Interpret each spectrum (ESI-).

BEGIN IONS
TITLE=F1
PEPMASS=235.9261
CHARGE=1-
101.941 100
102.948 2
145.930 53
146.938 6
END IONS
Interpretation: Likely inorganic or metal-containing ion. Estimated probability 0.80. It comes off at 445 s. Collision energy 20.

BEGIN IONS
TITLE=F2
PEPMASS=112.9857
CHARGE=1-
44.998 81
68.995 100 CF3- loss of CO2
112.985 3 precursor
END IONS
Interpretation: Likely Trifluoroacetic acid, O=C(O)C(F)(F)F (C2HF3O2, [M-H]-). Class: Carboxylic acids and derivatives. Estimated probability 0.81. It comes off at 445 s. Collision energy 20.
Possible structures for C2HF3O2 [M-H]- (probability): 81% Trifluoroacetic acid, O=C(O)C(F)(F)F; 19% something else

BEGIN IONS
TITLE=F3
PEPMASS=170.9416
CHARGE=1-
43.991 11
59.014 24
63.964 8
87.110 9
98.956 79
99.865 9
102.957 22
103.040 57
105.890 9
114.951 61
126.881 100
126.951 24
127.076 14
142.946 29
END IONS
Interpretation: Likely inorganic or metal-containing ion. Estimated probability 0.80. It comes off at 440 s. Collision energy 20.

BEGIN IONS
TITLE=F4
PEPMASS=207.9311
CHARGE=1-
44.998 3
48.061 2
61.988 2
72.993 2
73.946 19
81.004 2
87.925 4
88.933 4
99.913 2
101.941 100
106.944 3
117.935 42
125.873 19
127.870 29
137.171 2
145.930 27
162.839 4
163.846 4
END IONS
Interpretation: Likely inorganic or metal-containing ion. Estimated probability 0.80. It comes off at 442 s. Collision energy 20.

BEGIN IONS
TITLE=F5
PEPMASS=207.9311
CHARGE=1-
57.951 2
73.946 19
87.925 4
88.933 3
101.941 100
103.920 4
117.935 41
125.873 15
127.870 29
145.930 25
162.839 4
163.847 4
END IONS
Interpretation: Likely inorganic or metal-containing ion. Estimated probability 0.80. It comes off at 438 s. Collision energy 20.

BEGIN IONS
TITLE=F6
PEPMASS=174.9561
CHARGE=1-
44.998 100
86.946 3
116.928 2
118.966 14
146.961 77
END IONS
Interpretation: Likely inorganic or metal-containing ion. Estimated probability 0.80. It comes off at 442 s. Collision energy 20.

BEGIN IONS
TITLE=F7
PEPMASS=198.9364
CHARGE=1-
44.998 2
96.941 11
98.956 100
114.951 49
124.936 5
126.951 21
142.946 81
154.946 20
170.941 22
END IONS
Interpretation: Likely inorganic or metal-containing ion. Estimated probability 0.80. It comes off at 443 s. Collision energy 20.

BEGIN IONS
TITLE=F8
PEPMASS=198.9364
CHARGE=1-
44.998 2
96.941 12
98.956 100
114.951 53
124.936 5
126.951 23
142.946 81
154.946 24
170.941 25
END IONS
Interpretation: Likely inorganic or metal-containing ion. Estimated probability 0.80. It comes off at 439 s. Collision energy 20.

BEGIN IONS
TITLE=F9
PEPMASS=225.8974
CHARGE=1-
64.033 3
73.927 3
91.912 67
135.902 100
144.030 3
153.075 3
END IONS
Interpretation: Likely inorganic or metal-containing ion. This scan alone may not settle the call. Estimated probability 0.78. It comes off at 445 s. Collision energy 20.

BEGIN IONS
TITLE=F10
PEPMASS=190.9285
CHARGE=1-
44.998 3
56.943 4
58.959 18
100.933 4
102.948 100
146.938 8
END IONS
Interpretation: Likely inorganic or metal-containing ion. Estimated probability 0.80. It comes off at 446 s. Collision energy 20.

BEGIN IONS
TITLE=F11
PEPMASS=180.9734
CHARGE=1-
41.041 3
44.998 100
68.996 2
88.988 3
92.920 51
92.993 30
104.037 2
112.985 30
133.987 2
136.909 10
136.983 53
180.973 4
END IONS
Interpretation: Likely inorganic or metal-containing ion. Estimated probability 0.80. It comes off at 443 s. Collision energy 20.

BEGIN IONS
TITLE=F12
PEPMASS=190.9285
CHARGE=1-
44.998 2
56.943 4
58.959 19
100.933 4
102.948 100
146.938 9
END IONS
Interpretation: Likely inorganic or metal-containing ion. Estimated probability 0.80. It comes off at 441 s. Collision energy 20.

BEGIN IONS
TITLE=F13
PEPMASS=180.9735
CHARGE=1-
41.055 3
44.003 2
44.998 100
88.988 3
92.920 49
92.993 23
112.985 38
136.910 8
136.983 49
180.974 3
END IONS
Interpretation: Likely inorganic or metal-containing ion. Estimated probability 0.80. It comes off at 438 s. Collision energy 20.

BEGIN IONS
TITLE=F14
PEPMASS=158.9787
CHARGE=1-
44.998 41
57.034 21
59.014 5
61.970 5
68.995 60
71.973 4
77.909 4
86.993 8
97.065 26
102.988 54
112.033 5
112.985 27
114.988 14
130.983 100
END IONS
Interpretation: Probably not a sample metabolite as such: magnesium adduct ion, MgC4H2NO3Na-. Estimated probability 0.52. It comes off at 444 s. Collision energy 20.

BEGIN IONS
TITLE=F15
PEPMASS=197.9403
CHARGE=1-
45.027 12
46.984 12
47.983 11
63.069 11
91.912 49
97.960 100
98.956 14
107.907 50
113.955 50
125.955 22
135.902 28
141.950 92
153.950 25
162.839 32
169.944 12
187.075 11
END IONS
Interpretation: Likely inorganic or metal-containing ion. Estimated probability 0.80. It comes off at 439 s. Collision energy 20.

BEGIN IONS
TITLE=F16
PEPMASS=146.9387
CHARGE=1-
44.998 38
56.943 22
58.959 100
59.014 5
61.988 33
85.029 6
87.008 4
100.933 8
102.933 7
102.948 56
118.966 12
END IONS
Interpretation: Neutral losses: CO2 to 102.948. No confident formula. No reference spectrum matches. It comes off at 443 s. Collision energy 20.

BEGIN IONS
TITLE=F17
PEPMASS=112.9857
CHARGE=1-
44.998 81
68.995 100 CF3- loss of CO2
112.985 3 precursor
END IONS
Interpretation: Likely Trifluoroacetic acid, O=C(O)C(F)(F)F (C2HF3O2, [M-H]-). Class: Carboxylic acids and derivatives. Estimated probability 0.81. It comes off at 441 s. Collision energy 20.
Possible structures for C2HF3O2 [M-H]- (probability): 81% Trifluoroacetic acid, O=C(O)C(F)(F)F; 19% something else

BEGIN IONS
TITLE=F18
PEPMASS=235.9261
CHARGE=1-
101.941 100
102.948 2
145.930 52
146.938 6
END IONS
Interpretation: Likely inorganic or metal-containing ion. Estimated probability 0.80. It comes off at 440 s. Collision energy 20.

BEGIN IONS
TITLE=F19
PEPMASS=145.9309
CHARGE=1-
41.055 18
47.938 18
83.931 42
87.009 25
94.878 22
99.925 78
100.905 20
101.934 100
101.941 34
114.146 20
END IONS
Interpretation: Likely inorganic or metal-containing ion. Estimated probability 0.80. It comes off at 438 s. Collision energy 20.

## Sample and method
Species: Homo sapiens
MS platform: Thermo Orbitrap Fusion Lumos Tribrid
Preparation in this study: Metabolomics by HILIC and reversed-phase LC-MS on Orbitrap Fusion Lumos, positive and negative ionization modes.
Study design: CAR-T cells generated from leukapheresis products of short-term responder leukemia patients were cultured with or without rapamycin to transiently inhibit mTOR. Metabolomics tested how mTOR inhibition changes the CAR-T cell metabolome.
Run details: material: CAR-T cells; health: leukemia, short-term responder to CD19 CAR T therapy; treatment: rapamycin (mTOR inhibitor); method: reversed-phase negative mode
Title: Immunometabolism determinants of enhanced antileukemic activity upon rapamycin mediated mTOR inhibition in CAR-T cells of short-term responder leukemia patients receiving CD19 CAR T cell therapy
